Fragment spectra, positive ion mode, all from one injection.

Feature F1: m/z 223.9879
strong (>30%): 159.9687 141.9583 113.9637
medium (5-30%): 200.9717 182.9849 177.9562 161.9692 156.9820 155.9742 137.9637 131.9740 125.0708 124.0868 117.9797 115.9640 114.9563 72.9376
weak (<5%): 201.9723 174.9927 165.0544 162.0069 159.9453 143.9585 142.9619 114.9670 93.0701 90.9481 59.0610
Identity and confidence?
Reads as inorganic or metal-containing ion. It comes off at 5.2 min.

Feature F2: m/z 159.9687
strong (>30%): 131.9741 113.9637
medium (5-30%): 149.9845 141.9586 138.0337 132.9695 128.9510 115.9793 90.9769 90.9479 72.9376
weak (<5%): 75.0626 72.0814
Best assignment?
Reads as inorganic or metal-containing ion. It comes off at 5.2 min.

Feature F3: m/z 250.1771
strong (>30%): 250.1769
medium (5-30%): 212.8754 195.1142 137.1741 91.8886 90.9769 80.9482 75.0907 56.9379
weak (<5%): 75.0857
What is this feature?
Composition C13H25NNaO2+; not identified further. Another ion of the same compound would help confirm this. It comes off at 5.2 min.

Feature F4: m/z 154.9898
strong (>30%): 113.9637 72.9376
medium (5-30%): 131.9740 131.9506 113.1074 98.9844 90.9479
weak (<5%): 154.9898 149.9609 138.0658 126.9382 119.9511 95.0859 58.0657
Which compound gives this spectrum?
Reads as inorganic or metal-containing ion. It comes off at 5.2 min.

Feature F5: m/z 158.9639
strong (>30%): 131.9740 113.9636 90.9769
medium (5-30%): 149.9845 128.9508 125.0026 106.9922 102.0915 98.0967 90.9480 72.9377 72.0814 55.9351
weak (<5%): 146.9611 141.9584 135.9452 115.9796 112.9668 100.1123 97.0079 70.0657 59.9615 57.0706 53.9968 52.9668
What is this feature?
Reads as inorganic or metal-containing ion. It comes off at 5.3 min.

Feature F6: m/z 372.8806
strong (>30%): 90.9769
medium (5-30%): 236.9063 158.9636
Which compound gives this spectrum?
Reads as inorganic or metal-containing ion. It comes off at 5.3 min.

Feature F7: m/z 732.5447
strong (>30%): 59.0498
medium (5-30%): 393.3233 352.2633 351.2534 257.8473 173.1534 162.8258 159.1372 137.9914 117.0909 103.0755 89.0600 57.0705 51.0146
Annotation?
Ion C36H78NO13+, likely [M+NH4]+ of C36H74O13; structure open. Likely class: Organooxygen compounds. It comes off at 5.3 min.
Assigned peaks: 57.0705 C4H9+ | 59.0498 C3H7O+ | 89.0600 C4H9O2+ | 103.0755 C5H11O2+ | 117.0909 C6H13O2+ | 159.1372 C9H19O2+ | 173.1534 C10H21O2+ | 351.2534 C21H35O4+ | 352.2633 C24H34NO+

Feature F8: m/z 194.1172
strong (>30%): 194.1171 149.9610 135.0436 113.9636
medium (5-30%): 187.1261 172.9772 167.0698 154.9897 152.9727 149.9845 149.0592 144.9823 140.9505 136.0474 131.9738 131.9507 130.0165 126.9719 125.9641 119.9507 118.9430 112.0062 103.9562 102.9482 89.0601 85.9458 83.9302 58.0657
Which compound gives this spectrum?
Best ion formula, uncertain: C11H16NO2+. This scan alone may not settle the call. Much of the strong signal is not assigned to this ion. It comes off at 5.3 min.

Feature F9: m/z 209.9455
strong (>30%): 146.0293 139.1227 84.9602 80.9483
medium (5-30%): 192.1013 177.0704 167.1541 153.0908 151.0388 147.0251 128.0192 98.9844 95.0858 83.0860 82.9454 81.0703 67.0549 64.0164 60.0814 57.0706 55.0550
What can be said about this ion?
No confident formula. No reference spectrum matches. It comes off at 5.3 min.

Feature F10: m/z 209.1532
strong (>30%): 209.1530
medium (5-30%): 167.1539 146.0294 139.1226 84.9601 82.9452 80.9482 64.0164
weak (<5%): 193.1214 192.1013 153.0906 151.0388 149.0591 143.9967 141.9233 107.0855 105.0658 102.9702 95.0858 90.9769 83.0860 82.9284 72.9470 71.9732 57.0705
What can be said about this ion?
Best ion formula, uncertain: C13H21O2+. This scan alone may not settle the call. It comes off at 5.3 min.

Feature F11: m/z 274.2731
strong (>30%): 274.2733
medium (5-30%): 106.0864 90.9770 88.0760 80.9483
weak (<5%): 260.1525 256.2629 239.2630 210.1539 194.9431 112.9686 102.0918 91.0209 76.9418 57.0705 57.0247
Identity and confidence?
Composition C16H36NO2+; not identified further. It comes off at 5.3 min.

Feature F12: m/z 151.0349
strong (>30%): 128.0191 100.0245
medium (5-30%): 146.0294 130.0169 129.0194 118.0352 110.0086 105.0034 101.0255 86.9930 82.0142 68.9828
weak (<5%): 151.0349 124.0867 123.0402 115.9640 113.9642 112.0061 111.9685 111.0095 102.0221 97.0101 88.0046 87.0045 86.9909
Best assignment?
Probably not a sample metabolite as such: magnesium adduct ion, MgC5H7N2O2+. It comes off at 5.3 min.

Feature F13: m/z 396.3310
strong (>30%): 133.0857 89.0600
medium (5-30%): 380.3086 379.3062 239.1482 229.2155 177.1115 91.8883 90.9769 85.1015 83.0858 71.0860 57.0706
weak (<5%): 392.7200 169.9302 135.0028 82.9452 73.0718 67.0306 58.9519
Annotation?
[M+NH4]+ of C20H42O6; a weak lead is 2-[2-[2-[2-(2-decoxyethoxy)ethoxy]ethoxy]ethoxy]ethanol, CCCCCCCCCCOCCOCCOCCOCCOCCO or something close to it. It comes off at 5.3 min.
Assigned peaks: 57.0706 C4H9+ | 71.0860 C5H11+ | 83.0858 C6H11+ | 85.1015 C6H13+ | 89.0600 C4H9O2+ | 133.0857 C6H13O3+ | 177.1115 C8H17O4+ | 239.1482 C10H23O6+
Chance of each structure for C20H42O6 [M+NH4]+: 2-[2-[2-[2-(2-decoxyethoxy)ethoxy]ethoxy]ethoxy]ethanol, CCCCCCCCCCOCCOCCOCCOCCOCCO 51% | CCCCC(C)CCCCOCCOCCOCCOCCOCCO 6% | CCCCCCC(C)CCOCCOCCOCCOCCOCCO 5% | CC(C)CCCCCCCOCCOCCOCCOCCOCCO 4% | CCCCCC(C)CCCOCCOCCOCCOCCOCCO 4% | other 30%

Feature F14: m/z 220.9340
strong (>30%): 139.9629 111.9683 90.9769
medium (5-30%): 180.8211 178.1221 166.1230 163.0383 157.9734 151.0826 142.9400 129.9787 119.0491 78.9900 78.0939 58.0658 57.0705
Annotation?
Reads as inorganic or metal-containing ion. It comes off at 5.4 min.

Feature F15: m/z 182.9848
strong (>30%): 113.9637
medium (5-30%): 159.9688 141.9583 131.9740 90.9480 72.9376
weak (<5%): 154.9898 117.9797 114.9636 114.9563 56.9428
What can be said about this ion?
Reads as inorganic or metal-containing ion. It comes off at 5.4 min.

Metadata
Source: Homo sapiens
Instrument: Q Exactive
Material: blood plasma
Dataset: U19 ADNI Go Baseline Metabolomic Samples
Keywords: plasma
